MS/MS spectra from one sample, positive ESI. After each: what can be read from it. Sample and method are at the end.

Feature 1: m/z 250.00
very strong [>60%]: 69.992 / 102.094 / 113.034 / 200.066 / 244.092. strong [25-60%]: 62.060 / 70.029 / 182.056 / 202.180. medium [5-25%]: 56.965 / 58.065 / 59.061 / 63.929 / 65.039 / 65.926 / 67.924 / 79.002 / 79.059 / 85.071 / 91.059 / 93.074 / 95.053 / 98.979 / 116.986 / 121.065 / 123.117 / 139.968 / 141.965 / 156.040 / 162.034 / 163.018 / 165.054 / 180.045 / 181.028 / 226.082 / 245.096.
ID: Reads as inorganic or metal-containing ion. This scan alone may not settle the call. Confidence 0.78. tR 411 s.

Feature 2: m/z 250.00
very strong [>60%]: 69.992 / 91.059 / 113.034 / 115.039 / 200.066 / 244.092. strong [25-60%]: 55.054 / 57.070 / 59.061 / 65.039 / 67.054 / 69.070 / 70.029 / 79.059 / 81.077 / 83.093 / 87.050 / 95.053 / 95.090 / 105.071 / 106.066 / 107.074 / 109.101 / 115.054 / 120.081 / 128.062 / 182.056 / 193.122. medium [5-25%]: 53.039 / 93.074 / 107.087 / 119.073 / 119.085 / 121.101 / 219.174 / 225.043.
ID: Reads as siloxane background ion. This scan alone may not settle the call. Confidence 0.93. tR 984 s.

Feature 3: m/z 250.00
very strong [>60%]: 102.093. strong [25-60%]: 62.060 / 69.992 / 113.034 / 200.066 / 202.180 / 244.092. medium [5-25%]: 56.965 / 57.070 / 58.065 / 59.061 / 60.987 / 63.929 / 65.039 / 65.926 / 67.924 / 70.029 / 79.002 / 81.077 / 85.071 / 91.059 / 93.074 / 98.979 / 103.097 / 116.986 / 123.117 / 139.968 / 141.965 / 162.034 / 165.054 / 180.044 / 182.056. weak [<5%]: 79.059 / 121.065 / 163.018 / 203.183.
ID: Reads as inorganic or metal-containing ion. This scan alone may not settle the call. Confidence 0.78. tR 385 s.

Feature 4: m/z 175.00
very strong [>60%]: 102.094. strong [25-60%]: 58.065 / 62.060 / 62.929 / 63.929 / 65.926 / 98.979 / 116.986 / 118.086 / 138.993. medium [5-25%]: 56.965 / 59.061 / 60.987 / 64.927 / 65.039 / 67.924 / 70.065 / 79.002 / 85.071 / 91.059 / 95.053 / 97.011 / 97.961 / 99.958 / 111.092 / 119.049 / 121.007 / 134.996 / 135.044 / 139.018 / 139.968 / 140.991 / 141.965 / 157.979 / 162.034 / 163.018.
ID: Reads as inorganic or metal-containing ion. This scan alone may not settle the call. Confidence 0.78. tR 419 s.

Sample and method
Instrument: Q Exactive HF-X
Run details: run type: blank
Data set: MCOH LC-Orbitrap HRMS ESI+ WSOC Dataset
